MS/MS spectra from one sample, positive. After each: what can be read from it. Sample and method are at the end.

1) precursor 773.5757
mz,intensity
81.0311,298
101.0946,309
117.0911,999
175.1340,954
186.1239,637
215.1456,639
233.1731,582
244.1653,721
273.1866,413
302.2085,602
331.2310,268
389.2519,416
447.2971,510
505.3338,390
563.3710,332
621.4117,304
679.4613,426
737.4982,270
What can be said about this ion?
Fragments with one fitting formula: 117.0911 C6H13O2+. No formula scored well. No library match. Observed at 515 s.

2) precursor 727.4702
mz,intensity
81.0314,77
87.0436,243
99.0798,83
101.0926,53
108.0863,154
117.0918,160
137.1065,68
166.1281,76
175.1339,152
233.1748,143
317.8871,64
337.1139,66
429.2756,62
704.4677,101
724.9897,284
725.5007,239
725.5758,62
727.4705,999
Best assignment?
Fragments with one fitting formula: 137.1065 C8H13N2+, 87.0436 C4H7O2+. No formula scored well. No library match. Observed at 515 s.

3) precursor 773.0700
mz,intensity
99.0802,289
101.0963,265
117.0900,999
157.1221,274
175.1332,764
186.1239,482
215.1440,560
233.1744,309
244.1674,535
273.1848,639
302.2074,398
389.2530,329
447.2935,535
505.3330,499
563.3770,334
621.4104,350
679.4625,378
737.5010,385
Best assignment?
Fragments with one fitting formula: 101.0963 C6H13O+. No formula scored well. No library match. Observed at 516 s.

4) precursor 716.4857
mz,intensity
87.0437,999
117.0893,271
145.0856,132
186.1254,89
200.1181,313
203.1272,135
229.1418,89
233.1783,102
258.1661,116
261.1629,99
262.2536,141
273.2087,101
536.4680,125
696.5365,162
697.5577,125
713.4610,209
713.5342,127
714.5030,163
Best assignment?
Fragments with one fitting formula: 87.0437 C4H7O2+. No formula scored well. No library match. Observed at 517 s.

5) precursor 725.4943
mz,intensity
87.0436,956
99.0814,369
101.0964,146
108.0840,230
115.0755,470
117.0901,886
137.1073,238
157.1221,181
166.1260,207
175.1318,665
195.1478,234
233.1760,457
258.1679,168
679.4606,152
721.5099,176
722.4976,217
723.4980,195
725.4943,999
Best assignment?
Fragments with one fitting formula: 137.1073 C8H13N2+, 115.0755 C6H11O2+, 101.0964 C6H13O+, 87.0436 C4H7O2+. No formula scored well. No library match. Observed at 517 s.

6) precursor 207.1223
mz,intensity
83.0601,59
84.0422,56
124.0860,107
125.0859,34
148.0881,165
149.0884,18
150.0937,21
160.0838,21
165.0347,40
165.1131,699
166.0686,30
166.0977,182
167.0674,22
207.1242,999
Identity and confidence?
C10H15N4O+; most likely C10H14N4O as [M+H]+. No structure assigned. (p = 0.81). Observed at 518 s.
Peak assignments: 83.0601 C4H7N2+ | 124.0860 C6H10N3+ (C4H5NO lost) | 165.1131 C8H13N4+ (C2H2O lost) | 166.0977 C8H12N3O+ (C2H3N lost) | 207.1242 precursor

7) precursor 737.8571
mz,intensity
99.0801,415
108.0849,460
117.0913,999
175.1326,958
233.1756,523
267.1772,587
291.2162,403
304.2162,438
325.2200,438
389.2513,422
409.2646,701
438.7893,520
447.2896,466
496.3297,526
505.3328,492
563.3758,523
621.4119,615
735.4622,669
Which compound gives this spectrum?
Fragments with one fitting formula: 117.0913 C6H13O2+. No formula scored well. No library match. Observed at 518 s.

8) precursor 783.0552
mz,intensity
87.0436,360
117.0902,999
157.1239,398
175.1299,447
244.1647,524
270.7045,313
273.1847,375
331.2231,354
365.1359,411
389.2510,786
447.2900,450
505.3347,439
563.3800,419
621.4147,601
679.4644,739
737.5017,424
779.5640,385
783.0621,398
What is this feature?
Fragments with one fitting formula: 87.0436 C4H7O2+. No formula scored well. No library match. Observed at 519 s.

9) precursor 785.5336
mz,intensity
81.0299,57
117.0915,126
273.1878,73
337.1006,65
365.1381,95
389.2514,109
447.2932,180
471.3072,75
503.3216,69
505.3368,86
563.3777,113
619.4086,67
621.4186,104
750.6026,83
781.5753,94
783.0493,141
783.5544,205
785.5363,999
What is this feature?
Fragments with one fitting formula: 117.0915 C6H13O2+. No formula scored well. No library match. Observed at 520 s.

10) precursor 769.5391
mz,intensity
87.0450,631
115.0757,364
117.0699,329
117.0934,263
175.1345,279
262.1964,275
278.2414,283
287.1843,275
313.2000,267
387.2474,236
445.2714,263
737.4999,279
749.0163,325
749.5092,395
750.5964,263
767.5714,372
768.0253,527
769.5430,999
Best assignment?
Fragments with one fitting formula: 117.0699 C9H9+, 115.0757 C6H11O2+. No formula scored well. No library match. Observed at 521 s.

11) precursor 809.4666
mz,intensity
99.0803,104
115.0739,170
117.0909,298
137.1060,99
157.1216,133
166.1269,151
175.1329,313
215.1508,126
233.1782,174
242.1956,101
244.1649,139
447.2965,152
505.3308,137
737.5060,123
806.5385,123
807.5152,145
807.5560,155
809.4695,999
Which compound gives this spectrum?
Ion formula probably C43H69O14+. A better scan would help confirm this. Observed at 521 s.

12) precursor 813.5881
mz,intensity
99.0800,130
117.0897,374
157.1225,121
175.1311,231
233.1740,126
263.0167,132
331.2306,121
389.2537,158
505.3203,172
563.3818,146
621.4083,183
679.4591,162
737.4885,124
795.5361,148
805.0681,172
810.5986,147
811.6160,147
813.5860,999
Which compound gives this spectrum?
Fragments with one fitting formula: 157.1225 C9H17O2+. No formula scored well. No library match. Observed at 523 s.

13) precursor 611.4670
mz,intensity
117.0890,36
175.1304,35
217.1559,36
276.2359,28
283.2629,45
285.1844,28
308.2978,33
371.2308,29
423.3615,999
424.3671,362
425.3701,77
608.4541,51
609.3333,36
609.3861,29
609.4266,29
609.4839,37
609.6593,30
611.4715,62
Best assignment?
Ion formula probably C39H63O5+. (p = 0.68). Observed at 523 s.
Peak assignments: 283.2629 C18H35O2+ | 423.3615 C30H47O+ | 611.4715 precursor
Candidates for C39H62O5 [M+H]+, with the chance of each: COC(C)(C)CCCC(C)(O)C1CCC2(C)C1C(OC(=O)c1ccccc1C)CC1C3(C)CCC(O)C(C)(C)C3CCC12C 0.20 | COC(C)(C)CCCC(C)(O)C1CCC2(C)C1C(O)CC1C3(C)CCC(OC(=O)c4cccc(C)c4)C(C)(C)C3CCC12C 0.11 | COC(C)(C)CCCC(C)(O)C1CCC2(C)C1C(O)CC1C3(C)CCC(OC(=O)c4ccccc4C)C(C)(C)C3CCC12C 0.09 | other 0.60

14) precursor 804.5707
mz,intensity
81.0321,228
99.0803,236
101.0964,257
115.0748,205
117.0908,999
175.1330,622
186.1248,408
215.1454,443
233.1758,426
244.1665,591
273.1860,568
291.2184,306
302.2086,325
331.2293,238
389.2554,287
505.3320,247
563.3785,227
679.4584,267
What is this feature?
Fragments with one fitting formula: 101.0964 C6H13O+. No formula scored well. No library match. Observed at 524 s.

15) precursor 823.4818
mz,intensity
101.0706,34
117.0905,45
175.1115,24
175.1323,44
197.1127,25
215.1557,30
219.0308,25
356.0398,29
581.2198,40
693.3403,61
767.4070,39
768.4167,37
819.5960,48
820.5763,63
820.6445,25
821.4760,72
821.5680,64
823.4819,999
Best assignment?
Ion formula probably C42H72NaO14+. A better scan would help confirm this. Observed at 524 s.

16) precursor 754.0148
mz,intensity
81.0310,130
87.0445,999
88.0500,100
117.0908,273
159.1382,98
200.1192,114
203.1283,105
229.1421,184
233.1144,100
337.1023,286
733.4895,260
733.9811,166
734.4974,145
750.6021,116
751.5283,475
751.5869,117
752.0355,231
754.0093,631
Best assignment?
Fragments with one fitting formula: 159.1382 C9H19O2+, 87.0445 C4H7O2+. No formula scored well. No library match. Observed at 525 s.

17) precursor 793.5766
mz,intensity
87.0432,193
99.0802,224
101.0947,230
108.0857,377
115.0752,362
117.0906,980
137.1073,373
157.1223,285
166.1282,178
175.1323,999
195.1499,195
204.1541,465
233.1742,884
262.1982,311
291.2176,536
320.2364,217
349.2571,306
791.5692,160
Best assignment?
Fragments with one fitting formula: 157.1223 C9H17O2+, 137.1073 C8H13N2+, 87.0432 C4H7O2+. No formula scored well. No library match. Observed at 526 s.

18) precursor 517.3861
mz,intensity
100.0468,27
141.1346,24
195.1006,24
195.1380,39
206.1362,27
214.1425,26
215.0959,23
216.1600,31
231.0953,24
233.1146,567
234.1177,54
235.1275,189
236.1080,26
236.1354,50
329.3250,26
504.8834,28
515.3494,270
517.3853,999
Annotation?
C30H54NaO5+; most likely C30H54O5 as [M+Na]+. No structure assigned. A better scan would help confirm this. (p = 0.82). Observed at 527 s.
Peak assignments: 195.1006 C11H15O3+ | 195.1380 C12H19O2+ | 233.1146 C12H18NaO3+ | 517.3853 precursor

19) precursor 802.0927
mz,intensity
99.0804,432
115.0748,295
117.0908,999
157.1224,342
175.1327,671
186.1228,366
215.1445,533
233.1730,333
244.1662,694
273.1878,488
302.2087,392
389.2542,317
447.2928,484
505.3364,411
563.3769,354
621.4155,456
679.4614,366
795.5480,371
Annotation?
Fragments with one fitting formula: 157.1224 C9H17O2+. No formula scored well. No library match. Observed at 527 s.

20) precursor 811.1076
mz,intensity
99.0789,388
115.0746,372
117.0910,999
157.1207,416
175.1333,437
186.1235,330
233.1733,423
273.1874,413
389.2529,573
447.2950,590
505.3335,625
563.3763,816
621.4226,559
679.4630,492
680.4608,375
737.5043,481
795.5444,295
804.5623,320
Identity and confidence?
Fragments with one fitting formula: 117.0910 C6H13O2+. No formula scored well. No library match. Observed at 527 s.

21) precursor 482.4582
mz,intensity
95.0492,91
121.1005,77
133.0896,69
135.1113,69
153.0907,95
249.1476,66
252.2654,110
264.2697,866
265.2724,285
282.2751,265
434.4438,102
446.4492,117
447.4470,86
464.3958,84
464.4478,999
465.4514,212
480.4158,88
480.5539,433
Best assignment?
C30H60NO3+; most likely C30H59NO3 as [M+H]+. No structure assigned. A better scan would help confirm this. (p = 0.77). Observed at 528 s.
Peak assignments: 95.0492 C6H7O+ | 121.1005 C9H13+ | 153.0907 C9H13O2+ | 264.2697 C18H34N+ | 464.4478 C30H58NO2+ (H2O lost)

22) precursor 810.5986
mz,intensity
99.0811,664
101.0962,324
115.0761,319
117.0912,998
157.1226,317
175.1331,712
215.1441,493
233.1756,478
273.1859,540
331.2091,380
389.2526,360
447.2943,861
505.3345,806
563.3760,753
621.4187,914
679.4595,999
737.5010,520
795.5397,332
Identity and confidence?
Fragments with one fitting formula: 157.1226 C9H17O2+, 117.0912 C6H13O2+, 115.0761 C6H11O2+, 101.0962 C6H13O+, 99.0811 C6H11O+. No formula scored well. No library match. Observed at 528 s.

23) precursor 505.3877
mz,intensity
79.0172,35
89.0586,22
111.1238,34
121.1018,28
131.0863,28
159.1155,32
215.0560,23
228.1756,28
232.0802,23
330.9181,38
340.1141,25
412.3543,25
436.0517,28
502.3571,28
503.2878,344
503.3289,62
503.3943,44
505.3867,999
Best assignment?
Fragments with one fitting formula: 131.0863 C10H11+, 121.1018 C9H13+, 89.0586 C4H9O2+, 79.0172 C5H3O+. No formula scored well. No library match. Observed at 529 s.

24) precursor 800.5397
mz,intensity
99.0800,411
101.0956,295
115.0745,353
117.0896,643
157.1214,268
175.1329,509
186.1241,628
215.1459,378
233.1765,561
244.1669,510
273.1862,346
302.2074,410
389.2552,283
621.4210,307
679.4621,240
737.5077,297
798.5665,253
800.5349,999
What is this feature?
No formula scored well. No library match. Observed at 530 s.

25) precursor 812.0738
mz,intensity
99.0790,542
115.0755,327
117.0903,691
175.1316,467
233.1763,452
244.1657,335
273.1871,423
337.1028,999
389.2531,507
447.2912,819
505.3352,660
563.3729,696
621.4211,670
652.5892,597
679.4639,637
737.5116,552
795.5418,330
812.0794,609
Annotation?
Fragments with one fitting formula: 115.0755 C6H11O2+. No formula scored well. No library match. Observed at 530 s.

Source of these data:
Species: Homo sapiens
Mass spectrometer: maXis
Study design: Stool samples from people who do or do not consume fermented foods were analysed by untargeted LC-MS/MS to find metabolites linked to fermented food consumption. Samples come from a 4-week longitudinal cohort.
Material: feces
Project: Danone fermentation study
Accession: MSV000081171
